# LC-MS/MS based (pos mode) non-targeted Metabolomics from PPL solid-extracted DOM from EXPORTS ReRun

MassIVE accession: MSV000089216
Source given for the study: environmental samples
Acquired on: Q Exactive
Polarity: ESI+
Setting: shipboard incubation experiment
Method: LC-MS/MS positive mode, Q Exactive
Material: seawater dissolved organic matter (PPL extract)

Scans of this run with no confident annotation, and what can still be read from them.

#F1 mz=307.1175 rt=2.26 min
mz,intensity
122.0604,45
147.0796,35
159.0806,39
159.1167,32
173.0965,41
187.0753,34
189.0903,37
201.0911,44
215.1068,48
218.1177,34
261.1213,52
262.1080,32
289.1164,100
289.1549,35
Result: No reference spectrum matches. No formula scored well. Small ions: 159.1167 C12H15+, 122.0604 C7H8NO+.

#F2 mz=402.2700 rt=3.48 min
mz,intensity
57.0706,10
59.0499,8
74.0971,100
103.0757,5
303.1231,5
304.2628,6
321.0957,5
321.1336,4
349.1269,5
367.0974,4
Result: Best ion formula, uncertain: C17H40NO9+. This ion alone may not settle the call.
Fragment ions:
  57.0706: C4H9+
  59.0499: C3H7O+
  103.0757: C5H11O2+

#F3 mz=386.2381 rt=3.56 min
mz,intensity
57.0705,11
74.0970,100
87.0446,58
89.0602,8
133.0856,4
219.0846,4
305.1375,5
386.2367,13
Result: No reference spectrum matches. Formula candidates: C16H36NO9+ (45% of fragment height). Small ions: 89.0602 C4H9O2+, 87.0446 C4H7O2+, 74.0970 C4H12N+.

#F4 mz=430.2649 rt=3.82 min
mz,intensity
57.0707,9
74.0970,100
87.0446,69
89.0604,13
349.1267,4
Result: Best ion formula, uncertain: C18H40NO10+.
Fragment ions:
  57.0707: C4H9+
  87.0446: C4H7O2+
  89.0604: C4H9O2+

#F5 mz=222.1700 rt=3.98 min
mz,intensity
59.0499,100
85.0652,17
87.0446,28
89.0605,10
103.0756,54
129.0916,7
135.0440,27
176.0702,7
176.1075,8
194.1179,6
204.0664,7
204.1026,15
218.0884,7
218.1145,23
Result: Best ion formula, uncertain: C10H24NO4+.
Fragment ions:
  59.0499: C3H7O+ (C7H17NO3 lost)
  85.0652: C5H9O+ (C5H15NO3 lost)
  87.0446: C4H7O2+ (C6H17NO2 lost)
  89.0605: C4H9O2+ (C6H15NO2 lost)
  103.0756: C5H11O2+ (C5H13NO2 lost)
  129.0916: C7H13O2+ (C3H11NO2 lost)

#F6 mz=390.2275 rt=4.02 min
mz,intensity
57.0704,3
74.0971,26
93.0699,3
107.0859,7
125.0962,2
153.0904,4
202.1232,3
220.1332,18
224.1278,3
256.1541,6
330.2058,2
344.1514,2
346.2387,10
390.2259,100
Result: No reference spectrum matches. No formula scored well. Neutral losses: CO2 to 346.2387. Small ions: 125.0962 C8H13O+, 107.0859 C8H11+, 93.0699 C7H9+, 57.0704 C4H9+.

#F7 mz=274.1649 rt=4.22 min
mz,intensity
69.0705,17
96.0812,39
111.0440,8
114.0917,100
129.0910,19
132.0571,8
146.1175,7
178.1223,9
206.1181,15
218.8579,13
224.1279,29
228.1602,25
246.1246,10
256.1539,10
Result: Tentatively 6-[(6-methoxy-6-oxohexyl)amino]-6-oxohexanoic acid, COC(=O)CCCCCNC(=O)CCCCC(=O)O (C13H23NO5, [M+H]+). Class: Fatty Acyls.
Fragment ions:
  69.0705: C5H9+
  96.0812: C6H10N+ (C7H14O5 lost)
  111.0440: C6H7O2+ (C7H17NO3 lost)
  114.0917: C6H12NO+ (C7H12O4 lost)
  129.0910: C7H13O2+ (C6H11NO3 lost)
  146.1175: C7H16NO2+ (C6H8O3 lost)
  178.1223: C11H16NO+ (C2H8O4 lost)
  206.1181: C12H16NO2+ (CH8O3 lost)
  224.1279: C12H18NO3+ (CH6O2 lost)
  228.1602: C12H22NO3+ (CH2O2 lost)
  256.1539: C13H22NO4+ (H2O lost)
Chance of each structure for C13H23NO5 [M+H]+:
  6-[(6-methoxy-6-oxohexyl)amino]-6-oxohexanoic acid, COC(=O)CCCCCNC(=O)CCCCC(=O)O (64%)
  none of these (36%)

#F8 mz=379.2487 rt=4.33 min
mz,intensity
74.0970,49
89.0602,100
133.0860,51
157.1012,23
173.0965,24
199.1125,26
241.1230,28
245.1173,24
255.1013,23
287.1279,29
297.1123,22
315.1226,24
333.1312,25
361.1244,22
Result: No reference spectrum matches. No formula scored well. Small ions: 157.1012 C12H13+, 133.0860 C6H13O3+, 89.0602 C4H9O2+, 74.0970 C4H12N+. Commonly read as 133.0860 (polyethylene glycol unit), 89.0602 (polyethylene glycol unit), though other structures fit.

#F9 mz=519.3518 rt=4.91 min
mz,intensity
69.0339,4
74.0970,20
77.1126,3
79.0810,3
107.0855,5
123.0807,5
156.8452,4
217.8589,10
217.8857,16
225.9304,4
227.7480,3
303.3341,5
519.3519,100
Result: Best ion formula, uncertain: C26H48N4NaO5+. This ion alone may not settle the call.

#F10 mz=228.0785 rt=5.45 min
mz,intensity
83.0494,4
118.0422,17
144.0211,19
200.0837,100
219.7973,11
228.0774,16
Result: Best ion formula, uncertain: C11H15ClNO2+.
Fragment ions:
  83.0494: C5H7O+ (C6H8ClNO lost)
  118.0422: C5H9ClN+ (C6H6O2 lost)
  144.0211: C6H7ClNO+ (C5H8O lost)
  200.0837: C10H15ClNO+ (CO lost)
  228.0774: precursor

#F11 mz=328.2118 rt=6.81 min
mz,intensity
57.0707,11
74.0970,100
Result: Best ion formula, uncertain: C17H30NO5+.
Fragment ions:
  57.0707: C4H9+
  74.0970: C4H12N+

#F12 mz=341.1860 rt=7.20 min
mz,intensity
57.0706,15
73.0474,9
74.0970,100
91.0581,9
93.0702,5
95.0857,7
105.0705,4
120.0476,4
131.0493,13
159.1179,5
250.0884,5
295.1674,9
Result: C20H25N2O3+; most likely C20H24N2O3 as [M+H]+. No structure assigned.
Fragment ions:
  57.0706: C4H9+
  74.0970: C4H12N+
  93.0702: C7H9+
  95.0857: C7H11+
  105.0705: C8H9+
  131.0493: C9H7O+
  159.1179: C12H15+ (C8H10N2O3 lost)

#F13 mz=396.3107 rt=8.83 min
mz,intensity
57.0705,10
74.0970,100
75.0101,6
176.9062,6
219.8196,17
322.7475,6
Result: Best ion formula, uncertain: C23H42NO4+.
Fragment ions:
  57.0705: C4H9+

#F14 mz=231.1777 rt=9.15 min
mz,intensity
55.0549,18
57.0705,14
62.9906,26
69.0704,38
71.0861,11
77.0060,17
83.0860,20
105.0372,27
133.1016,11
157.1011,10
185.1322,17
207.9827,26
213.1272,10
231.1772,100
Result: Best ion formula, uncertain: C13H27OS+.
Fragment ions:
  55.0549: C4H7+ (C9H20OS lost)
  57.0705: C4H9+ (C9H18OS lost)
  62.9906: CH3OS+ (C12H24 lost)
  69.0704: C5H9+ (C8H18OS lost)
  71.0861: C5H11+ (C8H16OS lost)
  77.0060: C2H5OS+ (C11H22 lost)
  83.0860: C6H11+ (C7H16OS lost)
  105.0372: C4H9OS+ (C9H18 lost)
  231.1772: precursor

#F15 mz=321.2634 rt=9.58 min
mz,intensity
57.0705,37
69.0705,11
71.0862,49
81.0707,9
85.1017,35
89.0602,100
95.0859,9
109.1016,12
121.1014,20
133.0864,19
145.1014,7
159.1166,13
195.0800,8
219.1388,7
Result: C17H37O5+; most likely C17H36O5 as [M+H]+. No structure assigned. Class: Organooxygen compounds.
Fragment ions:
  57.0705: C4H9+
  69.0705: C5H9+
  71.0862: C5H11+
  81.0707: C6H9+
  85.1017: C6H13+
  95.0859: C7H11+
  109.1016: C8H13+
  121.1014: C9H13+
  145.1014: C11H13+ (C6H24O5 lost)
  159.1166: C12H15+ (C5H22O5 lost)
Chance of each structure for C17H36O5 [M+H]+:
  2-[2-[2-(2-nonoxyethoxy)ethoxy]ethoxy]ethanol, CCCCCCCCCOCCOCCOCCOCCO (29%)
  none of these (71%)
